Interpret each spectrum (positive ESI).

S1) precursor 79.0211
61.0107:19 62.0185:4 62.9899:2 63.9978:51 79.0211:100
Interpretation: Dimethyl sulfoxide, C[S+](C)[O-]; C2H6OS, [M+H]+. No standard was run. Retention 14.6 min.
Peak assignments: 61.0107 C2H5S+ (loss of H2O); 79.0211 C2H7OS+ precursor
Structure candidates for C2H6OS [M+H]+, most likely first: Dimethyl sulfoxide, C[S+](C)[O-] (0.90); none of these (0.10)

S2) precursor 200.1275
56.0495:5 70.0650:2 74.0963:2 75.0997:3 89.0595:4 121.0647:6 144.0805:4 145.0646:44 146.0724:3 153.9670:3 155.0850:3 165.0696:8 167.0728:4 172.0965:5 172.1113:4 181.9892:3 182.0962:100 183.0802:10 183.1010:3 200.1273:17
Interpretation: Tentative composition C10H18NO3+. Retention 14.6 min.

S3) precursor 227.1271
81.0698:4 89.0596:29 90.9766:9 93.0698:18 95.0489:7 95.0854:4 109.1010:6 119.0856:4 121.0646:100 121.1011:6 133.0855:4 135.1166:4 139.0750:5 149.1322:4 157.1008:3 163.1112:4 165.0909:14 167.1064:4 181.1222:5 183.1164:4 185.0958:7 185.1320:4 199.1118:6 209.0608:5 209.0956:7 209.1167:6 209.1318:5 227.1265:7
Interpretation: [M+H]+ of C12H18O4; best candidate, uncertain: 2-[2-(2-phenoxyethoxy)ethoxy]ethanol, OCCOCCOCCOc1ccccc1. Retention 14.6 min.
Peak assignments: 89.0596 C4H9O2+; 93.0698 C7H9+; 95.0489 C6H7O+; 109.1010 C8H13+; 121.0646 C8H9O+; 121.1011 C9H13+; 139.0750 C8H11O2+ (loss of C4H8O2); 165.0909 C10H13O2+ (loss of C2H6O2); 181.1222 C11H17O2+ (loss of CH2O2); 209.1167 C12H17O3+ (loss of H2O); 227.1265 C12H19O4+ precursor
Structure candidates for C12H18O4 [M+H]+, most likely first: 2-[2-(2-phenoxyethoxy)ethoxy]ethanol, OCCOCCOCCOc1ccccc1 (0.58); 2-[1-(2-phenoxyethoxy)ethoxy]ethanol, CC(OCCO)OCCOc1ccccc1 (0.05); none of these (0.37)

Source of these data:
Instrument: Q Exactive HF
Extract: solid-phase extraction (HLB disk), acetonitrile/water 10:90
Method: LC-HRMS Q Exactive HF, positive mode
Setting: river, Luxembourg monitoring
Material: river surface water
Project: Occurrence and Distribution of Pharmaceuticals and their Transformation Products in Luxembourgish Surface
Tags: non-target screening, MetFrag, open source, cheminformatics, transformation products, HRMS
